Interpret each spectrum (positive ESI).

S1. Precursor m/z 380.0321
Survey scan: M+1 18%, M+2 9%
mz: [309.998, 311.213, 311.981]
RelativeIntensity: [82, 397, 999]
Reads as inorganic or metal-containing ion. This scan alone may not settle the call. Elutes at 14.1 min. Energy setting: 35.

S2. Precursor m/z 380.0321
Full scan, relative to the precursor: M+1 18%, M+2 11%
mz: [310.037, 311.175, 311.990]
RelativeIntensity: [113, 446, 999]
Reads as inorganic or metal-containing ion. This scan alone may not settle the call. Elutes at 13.9 min. Energy setting: 35.

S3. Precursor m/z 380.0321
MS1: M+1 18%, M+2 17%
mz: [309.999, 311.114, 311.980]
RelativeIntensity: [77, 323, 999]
Reads as inorganic or metal-containing ion. This scan alone may not settle the call. Elutes at 14.2 min. Energy setting: 35.

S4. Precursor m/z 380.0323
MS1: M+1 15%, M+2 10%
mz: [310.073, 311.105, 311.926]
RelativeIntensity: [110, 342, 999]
Reads as inorganic or metal-containing ion. This scan alone may not settle the call. Elutes at 13.6 min. Energy setting: 35.

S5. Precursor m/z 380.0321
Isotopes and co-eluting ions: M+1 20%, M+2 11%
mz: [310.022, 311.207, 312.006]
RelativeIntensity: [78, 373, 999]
Reads as inorganic or metal-containing ion. This scan alone may not settle the call. Elutes at 14.7 min. Energy setting: 35.

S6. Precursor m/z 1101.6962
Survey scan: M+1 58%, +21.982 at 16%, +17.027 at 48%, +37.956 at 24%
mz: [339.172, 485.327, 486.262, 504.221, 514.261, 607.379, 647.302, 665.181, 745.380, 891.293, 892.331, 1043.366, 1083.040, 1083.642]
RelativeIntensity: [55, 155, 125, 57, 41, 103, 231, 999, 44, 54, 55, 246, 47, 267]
Best ion formula, uncertain: C60H93N8O11+. This scan alone may not settle the call. Some main peaks are unassigned, so the spectrum may be mixed. Elutes at 14.5 min. Energy setting: 35.

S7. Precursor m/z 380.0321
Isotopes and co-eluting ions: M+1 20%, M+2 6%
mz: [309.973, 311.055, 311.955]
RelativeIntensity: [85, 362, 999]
Reads as inorganic or metal-containing ion. This scan alone may not settle the call. Elutes at 14.8 min. Energy setting: 35.

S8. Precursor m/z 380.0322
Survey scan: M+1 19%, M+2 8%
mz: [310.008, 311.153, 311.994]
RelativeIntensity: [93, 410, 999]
Reads as inorganic or metal-containing ion. This scan alone may not settle the call. Elutes at 14.6 min. Energy setting: 35.

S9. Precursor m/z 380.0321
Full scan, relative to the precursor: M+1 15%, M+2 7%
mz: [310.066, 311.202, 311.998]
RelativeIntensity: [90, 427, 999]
Reads as inorganic or metal-containing ion. This scan alone may not settle the call. Elutes at 14.6 min. Energy setting: 35.

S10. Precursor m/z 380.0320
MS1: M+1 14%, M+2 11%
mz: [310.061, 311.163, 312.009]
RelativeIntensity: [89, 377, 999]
Reads as inorganic or metal-containing ion. This scan alone may not settle the call. Elutes at 14.1 min. Energy setting: 35.

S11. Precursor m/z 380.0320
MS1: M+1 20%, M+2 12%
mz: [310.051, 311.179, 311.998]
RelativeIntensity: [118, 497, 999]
Reads as inorganic or metal-containing ion. This scan alone may not settle the call. Elutes at 13.6 min. Energy setting: 35.

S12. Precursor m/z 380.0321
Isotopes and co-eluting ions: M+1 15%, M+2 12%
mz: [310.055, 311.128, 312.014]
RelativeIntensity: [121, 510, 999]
Reads as inorganic or metal-containing ion. This scan alone may not settle the call. Elutes at 14.0 min. Energy setting: 35.

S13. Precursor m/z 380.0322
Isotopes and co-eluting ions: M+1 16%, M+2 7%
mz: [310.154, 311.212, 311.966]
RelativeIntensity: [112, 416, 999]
Reads as inorganic or metal-containing ion. This scan alone may not settle the call. Elutes at 14.6 min. Energy setting: 35.

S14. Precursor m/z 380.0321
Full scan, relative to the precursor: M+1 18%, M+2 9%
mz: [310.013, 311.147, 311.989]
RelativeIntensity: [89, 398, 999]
Reads as inorganic or metal-containing ion. This scan alone may not settle the call. Elutes at 14.4 min. Energy setting: 35.

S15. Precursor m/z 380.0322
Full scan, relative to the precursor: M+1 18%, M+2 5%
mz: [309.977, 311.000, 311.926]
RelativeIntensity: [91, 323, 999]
Reads as inorganic or metal-containing ion. This scan alone may not settle the call. Elutes at 14.5 min. Energy setting: 35.

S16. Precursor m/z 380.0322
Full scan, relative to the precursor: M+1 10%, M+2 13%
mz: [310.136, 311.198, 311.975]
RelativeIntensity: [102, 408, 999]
Reads as inorganic or metal-containing ion. This scan alone may not settle the call. Elutes at 14.1 min. Energy setting: 35.

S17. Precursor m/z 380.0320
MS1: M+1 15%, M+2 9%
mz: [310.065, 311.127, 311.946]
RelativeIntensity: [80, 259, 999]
Reads as inorganic or metal-containing ion. This scan alone may not settle the call. Elutes at 14.3 min. Energy setting: 35.

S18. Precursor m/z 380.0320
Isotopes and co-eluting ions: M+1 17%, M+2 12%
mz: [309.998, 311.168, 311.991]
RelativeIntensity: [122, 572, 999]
Reads as inorganic or metal-containing ion. This scan alone may not settle the call. Elutes at 14.7 min. Energy setting: 35.

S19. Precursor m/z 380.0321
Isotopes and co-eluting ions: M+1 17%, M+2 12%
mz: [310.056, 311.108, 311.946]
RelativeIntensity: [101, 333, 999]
Reads as inorganic or metal-containing ion. This scan alone may not settle the call. Elutes at 13.5 min. Energy setting: 35.

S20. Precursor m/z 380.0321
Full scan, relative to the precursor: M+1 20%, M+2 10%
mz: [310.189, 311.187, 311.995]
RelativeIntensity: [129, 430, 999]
Reads as inorganic or metal-containing ion. This scan alone may not settle the call. Elutes at 13.9 min. Energy setting: 35.

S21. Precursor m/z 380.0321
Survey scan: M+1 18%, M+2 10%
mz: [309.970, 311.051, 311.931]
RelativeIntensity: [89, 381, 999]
Reads as inorganic or metal-containing ion. This scan alone may not settle the call. Elutes at 14.4 min. Energy setting: 35.

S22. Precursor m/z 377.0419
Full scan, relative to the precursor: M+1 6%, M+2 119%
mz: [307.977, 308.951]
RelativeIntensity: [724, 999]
Reads as inorganic or metal-containing ion. This scan alone may not settle the call. Elutes at 14.7 min. Energy setting: 35.

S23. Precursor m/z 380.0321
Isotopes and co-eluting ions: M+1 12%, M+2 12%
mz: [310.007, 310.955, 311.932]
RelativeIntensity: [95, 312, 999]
Reads as inorganic or metal-containing ion. This scan alone may not settle the call. Elutes at 14.7 min. Energy setting: 35.

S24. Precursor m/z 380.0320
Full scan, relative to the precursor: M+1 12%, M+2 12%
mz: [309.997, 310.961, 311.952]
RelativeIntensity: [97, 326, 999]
Reads as inorganic or metal-containing ion. Elutes at 13.8 min. Energy setting: 35.

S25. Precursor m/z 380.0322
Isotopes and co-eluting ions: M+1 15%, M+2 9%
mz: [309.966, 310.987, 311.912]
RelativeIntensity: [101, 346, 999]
Reads as inorganic or metal-containing ion. This scan alone may not settle the call. Elutes at 14.5 min. Energy setting: 35.

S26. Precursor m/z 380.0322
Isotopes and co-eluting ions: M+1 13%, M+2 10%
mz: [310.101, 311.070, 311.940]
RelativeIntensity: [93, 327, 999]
Reads as inorganic or metal-containing ion. This scan alone may not settle the call. Elutes at 14.0 min. Energy setting: 35.

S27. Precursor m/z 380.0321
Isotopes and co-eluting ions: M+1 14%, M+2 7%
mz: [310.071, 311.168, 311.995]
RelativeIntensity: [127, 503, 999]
Reads as inorganic or metal-containing ion. This scan alone may not settle the call. Elutes at 14.5 min. Energy setting: 35.

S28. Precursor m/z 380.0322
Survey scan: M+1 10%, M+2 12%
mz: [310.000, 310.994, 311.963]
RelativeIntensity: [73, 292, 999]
Reads as inorganic or metal-containing ion. This scan alone may not settle the call. Elutes at 14.4 min. Energy setting: 35.

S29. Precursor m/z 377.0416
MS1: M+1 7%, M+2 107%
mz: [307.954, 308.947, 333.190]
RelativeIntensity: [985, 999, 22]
Reads as inorganic or metal-containing ion. Elutes at 14.0 min. Energy setting: 35.

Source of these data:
Study organism: Spinacia oleracea
Acquired on: LTQ-FT (Thermo Fisher Scientific)
Sample: tissue: leaf; organism: Spinacia oleracea; cultivar: Wasesaradaakari; treatment: no film
Accession: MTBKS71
